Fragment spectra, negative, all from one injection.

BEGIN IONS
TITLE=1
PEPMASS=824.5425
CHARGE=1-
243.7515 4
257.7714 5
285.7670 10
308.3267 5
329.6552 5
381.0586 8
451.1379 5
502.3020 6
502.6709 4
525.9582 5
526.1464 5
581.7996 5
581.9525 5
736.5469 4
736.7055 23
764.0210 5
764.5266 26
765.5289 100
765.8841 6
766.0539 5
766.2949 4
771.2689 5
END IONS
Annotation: Tentatively the lipid PE 38:5 (C43H76NO8P, [M+CH3COO]-). Eluted at 79.0 min. Collision energy 35.
Peak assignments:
  765.5289 = C43H76NO8P-•
  764.5266 = C43H75NO8P-

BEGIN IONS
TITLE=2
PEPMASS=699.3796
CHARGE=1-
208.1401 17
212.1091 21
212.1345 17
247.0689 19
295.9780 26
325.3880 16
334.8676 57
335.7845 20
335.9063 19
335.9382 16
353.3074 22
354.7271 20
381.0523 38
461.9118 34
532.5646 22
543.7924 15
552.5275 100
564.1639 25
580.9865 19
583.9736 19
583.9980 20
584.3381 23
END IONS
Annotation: Ion formula probably C32H59O16-. Another ion of the same compound would help confirm this. Much of the strong signal is not assigned to this ion. Eluted at 79.4 min. Collision energy 35.

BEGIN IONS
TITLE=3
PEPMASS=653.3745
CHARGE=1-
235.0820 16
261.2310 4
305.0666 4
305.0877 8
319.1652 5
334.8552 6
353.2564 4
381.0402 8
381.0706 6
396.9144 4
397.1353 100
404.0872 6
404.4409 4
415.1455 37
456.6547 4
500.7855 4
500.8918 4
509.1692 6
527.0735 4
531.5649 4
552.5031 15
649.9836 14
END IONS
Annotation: Ion formula probably C31H57O14-. Eluted at 79.5 min. Collision energy 35.
Peak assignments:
  415.1455 = C15H27O13-
  397.1353 = C15H25O12-
  305.0877 = C12H17O9-
  235.0820 = C9H15O7-

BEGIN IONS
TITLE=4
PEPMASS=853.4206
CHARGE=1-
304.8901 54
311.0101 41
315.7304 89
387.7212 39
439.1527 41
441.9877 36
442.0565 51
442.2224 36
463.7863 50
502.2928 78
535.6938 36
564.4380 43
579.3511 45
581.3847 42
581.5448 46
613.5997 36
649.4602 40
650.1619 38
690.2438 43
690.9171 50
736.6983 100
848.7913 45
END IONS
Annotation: Ion formula probably C43H65O17-. A better scan would help confirm this. Much of the strong signal is not assigned to this ion. Eluted at 80.2 min. Collision energy 35.

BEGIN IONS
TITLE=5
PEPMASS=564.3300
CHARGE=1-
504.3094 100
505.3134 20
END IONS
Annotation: Ion C27H51NO9P-, likely [M+HCOO]- of C26H50NO7P; structure open. Likely class: Glycerophospholipids. Eluted at 80.3 min. Collision energy 35.
Peak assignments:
  504.3094 = C25H47NO7P-

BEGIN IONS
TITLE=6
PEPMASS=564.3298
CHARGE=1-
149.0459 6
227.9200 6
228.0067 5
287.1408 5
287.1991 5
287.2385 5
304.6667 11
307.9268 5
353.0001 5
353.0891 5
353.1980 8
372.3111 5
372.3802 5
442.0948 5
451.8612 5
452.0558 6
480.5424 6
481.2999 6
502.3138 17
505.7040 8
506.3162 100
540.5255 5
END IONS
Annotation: The ion is C27H51NO9P-. A better scan would help confirm this. Much of the strong signal is not assigned to this ion. Eluted at 80.7 min. Collision energy 35.

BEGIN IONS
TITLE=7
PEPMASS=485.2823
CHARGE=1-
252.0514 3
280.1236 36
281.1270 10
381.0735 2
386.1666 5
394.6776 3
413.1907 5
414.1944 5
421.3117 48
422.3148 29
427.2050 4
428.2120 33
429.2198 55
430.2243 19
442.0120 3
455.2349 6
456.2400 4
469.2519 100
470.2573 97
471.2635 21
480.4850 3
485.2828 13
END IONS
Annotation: Ion formula probably C29H42O4P-. Eluted at 80.7 min. Collision energy 35.
Peak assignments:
  485.2828 = precursor
  470.2573 = C28H39O4P-•
  469.2519 = C28H38O4P-
  455.2349 = C27H36O4P-
  429.2198 = C25H34O4P-
  428.2120 = C25H33O4P-•
  427.2050 = C25H32O4P-
  280.1236 = C15H21O3P-•
Candidates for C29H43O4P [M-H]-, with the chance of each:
  CC(C)(C)c1cc2c(c(C(C)(C)C)c1)OP(=O)(O)Oc1c(cc(C(C)(C)C)cc1C(C)(C)C)C2 0.17
  CC(C)(C)c1cc(C(c2cc(C(C)(C)C)c(O)c(C(C)(C)C)c2)=[P+]([O-])O)cc(C(C)(C)C)c1O (in silico) 0.04
  CC(C)(C)c1cc(C(C)(C)C)c2cc1Cc1cc(c(C(C)(C)C)cc1C(C)(C)C)OP(=O)(O)O2 0.04
  CC(C)(C)c1c2ccc(c1C(C)(C)C)OP(=O)(O)Oc1ccc(c(C(C)(C)C)c1C(C)(C)C)C2 0.03
  not listed 0.72

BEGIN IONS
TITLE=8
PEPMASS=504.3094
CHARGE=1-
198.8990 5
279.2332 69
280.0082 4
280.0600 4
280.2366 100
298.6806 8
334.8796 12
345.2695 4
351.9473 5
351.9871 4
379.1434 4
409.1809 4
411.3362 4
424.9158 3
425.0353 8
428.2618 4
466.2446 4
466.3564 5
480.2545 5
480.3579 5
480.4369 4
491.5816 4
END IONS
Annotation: Ion formula probably C25H47NO7P-. Eluted at 80.8 min. Collision energy 35.

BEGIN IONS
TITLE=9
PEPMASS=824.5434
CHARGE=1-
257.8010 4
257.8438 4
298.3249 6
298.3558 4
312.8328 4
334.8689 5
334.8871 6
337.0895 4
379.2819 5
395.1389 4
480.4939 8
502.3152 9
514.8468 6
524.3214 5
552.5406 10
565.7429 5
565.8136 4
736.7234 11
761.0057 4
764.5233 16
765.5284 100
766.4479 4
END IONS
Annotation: Tentatively the lipid PE 38:5 (C43H76NO8P, [M+CH3COO]-). Eluted at 80.9 min. Collision energy 35.
Peak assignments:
  765.5284 = C43H76NO8P-•
  764.5233 = C43H75NO8P-
  502.3152 = C22H49NO9P-

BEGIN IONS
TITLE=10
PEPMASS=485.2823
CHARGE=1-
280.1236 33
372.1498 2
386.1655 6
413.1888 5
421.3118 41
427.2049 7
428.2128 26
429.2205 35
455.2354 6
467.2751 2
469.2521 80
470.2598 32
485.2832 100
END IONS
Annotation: Ion formula probably C29H42O4P-. Eluted at 81.3 min. Collision energy 35.
Peak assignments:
  485.2832 = precursor
  470.2598 = C28H39O4P-•
  469.2521 = C28H38O4P-
  455.2354 = C27H36O4P-
  429.2205 = C25H34O4P-
  428.2128 = C25H33O4P-•
  427.2049 = C25H32O4P-
  413.1888 = C24H30O4P-
  280.1236 = C15H21O3P-•
Candidates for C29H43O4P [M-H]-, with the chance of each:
  CC(C)(C)c1cc2c(c(C(C)(C)C)c1)OP(=O)(O)Oc1c(cc(C(C)(C)C)cc1C(C)(C)C)C2 0.17
  CC(C)(C)c1cc(C(c2cc(C(C)(C)C)c(O)c(C(C)(C)C)c2)=[P+]([O-])O)cc(C(C)(C)C)c1O (in silico) 0.04
  CC(C)(C)c1cc(C(C)(C)C)c2cc1Cc1cc(c(C(C)(C)C)cc1C(C)(C)C)OP(=O)(O)O2 0.04
  CC(C)(C)c1c2ccc(c1C(C)(C)C)OP(=O)(O)Oc1ccc(c(C(C)(C)C)c1C(C)(C)C)C2 0.03
  not listed 0.72

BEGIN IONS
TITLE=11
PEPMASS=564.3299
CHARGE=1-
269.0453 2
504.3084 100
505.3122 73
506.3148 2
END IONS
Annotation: Ion C27H51NO9P-, likely [M+HCOO]- of C26H50NO7P; structure open. Likely class: Glycerophospholipids. Eluted at 81.9 min. Collision energy 35.
Peak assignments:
  504.3084 = C25H47NO7P-

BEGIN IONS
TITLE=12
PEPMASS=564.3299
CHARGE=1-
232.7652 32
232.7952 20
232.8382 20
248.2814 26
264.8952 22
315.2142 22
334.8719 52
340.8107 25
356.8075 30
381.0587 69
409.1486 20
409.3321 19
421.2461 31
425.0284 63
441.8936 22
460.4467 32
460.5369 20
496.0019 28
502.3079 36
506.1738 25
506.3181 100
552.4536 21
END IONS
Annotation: The ion is C27H51NO9P-. Another ion of the same compound would help confirm this. Much of the strong signal is not assigned to this ion. Eluted at 82.1 min. Collision energy 35.

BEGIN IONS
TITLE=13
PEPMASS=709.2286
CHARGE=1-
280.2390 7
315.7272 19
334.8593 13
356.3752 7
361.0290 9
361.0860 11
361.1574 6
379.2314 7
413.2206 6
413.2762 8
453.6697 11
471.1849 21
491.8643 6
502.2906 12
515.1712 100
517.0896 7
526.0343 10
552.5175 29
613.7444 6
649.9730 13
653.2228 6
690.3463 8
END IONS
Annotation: Ion formula probably C40H37O12-. Eluted at 82.6 min. Collision energy 35.

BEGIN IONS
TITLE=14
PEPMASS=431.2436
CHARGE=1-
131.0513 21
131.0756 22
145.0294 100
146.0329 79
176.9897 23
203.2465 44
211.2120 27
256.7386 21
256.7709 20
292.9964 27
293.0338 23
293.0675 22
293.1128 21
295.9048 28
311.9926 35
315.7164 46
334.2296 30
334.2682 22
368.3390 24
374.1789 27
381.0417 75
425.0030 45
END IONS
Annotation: Ion formula probably C25H35O6-. Much of the strong signal is not assigned to this ion. Eluted at 83.2 min. Collision energy 35.

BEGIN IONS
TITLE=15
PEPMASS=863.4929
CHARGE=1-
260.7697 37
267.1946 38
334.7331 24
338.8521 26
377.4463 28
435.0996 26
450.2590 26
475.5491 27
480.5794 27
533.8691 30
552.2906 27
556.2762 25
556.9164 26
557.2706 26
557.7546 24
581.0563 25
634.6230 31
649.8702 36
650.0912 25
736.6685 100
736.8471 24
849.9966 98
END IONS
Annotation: Ion formula probably C43H76O15P-. Much of the strong signal is not assigned to this ion. Eluted at 83.2 min. Collision energy 35.

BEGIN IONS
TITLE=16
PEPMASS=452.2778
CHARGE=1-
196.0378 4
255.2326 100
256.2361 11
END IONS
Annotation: Probably LPE 16:0, C21H44NO7P, as [M-H]-. Eluted at 83.4 min. Collision energy 35.
Peak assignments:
  255.2326 = C16H31O2-
  196.0378 = C5H11NO5P-

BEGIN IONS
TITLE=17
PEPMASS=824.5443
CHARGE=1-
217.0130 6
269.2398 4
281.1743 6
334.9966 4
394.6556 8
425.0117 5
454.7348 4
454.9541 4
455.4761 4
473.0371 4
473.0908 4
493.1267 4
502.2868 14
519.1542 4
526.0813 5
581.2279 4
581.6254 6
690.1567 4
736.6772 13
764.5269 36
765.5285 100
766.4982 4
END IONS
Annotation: Tentatively the lipid PE O-38:6;O (C43H76NO8P, [M+CH3COO]-). Eluted at 84.2 min. Collision energy 35.
Peak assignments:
  765.5285 = C43H76NO8P-•
  764.5269 = C43H75NO8P-
  502.2868 = C29H43O5P-•
  334.9966 = C14H8O8P-

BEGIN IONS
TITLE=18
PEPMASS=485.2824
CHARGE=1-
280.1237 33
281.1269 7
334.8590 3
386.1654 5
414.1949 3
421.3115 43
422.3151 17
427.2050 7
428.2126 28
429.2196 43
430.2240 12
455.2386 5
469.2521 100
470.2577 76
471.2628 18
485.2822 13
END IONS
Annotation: Formula candidates: C29H42O4P- (score 0.58, explains 67%). If right, neutral C29H43O4P, [M-H]-. If C29H42O4P-: main product ions: 469.2521 C28H38O4P-, 429.2196 C25H34O4P-, 427.2050 C25H32O4P-. Mass differences fit C4H8 to 429.2196. Eluted at 84.3 min. Collision energy 35.

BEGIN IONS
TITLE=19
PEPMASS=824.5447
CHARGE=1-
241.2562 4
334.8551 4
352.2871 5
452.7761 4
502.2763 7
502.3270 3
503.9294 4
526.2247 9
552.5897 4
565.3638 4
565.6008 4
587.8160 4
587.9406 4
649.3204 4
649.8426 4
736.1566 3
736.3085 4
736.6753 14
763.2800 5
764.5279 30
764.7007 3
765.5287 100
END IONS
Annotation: Probably PE 38:5, C43H76NO8P, as [M+CH3COO]-. Eluted at 85.2 min. Collision energy 35.
Peak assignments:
  765.5287 = C43H76NO8P-•
  352.2871 = C21H38NO3-

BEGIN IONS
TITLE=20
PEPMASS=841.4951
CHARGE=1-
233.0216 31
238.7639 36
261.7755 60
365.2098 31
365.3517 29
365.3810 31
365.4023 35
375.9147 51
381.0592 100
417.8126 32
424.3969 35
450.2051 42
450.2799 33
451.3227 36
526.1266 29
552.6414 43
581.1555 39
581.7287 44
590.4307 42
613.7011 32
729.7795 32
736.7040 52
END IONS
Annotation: Ion formula probably C44H73O15-. Another ion of the same compound would help confirm this. Much of the strong signal is not assigned to this ion. Eluted at 85.8 min. Collision energy 35.

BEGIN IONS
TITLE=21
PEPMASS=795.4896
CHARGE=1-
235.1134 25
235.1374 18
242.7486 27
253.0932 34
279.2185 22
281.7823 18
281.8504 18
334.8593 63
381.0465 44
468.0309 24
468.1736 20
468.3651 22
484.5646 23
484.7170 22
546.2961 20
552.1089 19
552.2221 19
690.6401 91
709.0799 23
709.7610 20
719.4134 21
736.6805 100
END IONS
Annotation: Ion formula probably C43H71O13-. A better scan would help confirm this. Much of the strong signal is not assigned to this ion. Eluted at 85.8 min. Collision energy 35.

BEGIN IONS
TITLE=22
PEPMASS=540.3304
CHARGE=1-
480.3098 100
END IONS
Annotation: The ion is C25H51NO9P-. A better scan would help confirm this. Eluted at 86.7 min. Collision energy 35.
Peak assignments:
  480.3098 = C23H47NO7P-

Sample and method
Listed for the study as a whole: Petroselinum crispum, blank sample
Instrument: LTQ-FT (Thermo Fisher Scientific)
This injection: organism: Petroselinum crispum; treatment: greenhouse grown; tissue: shoot; cultivar: Paramount
Project: LC-MS analysis of parsley
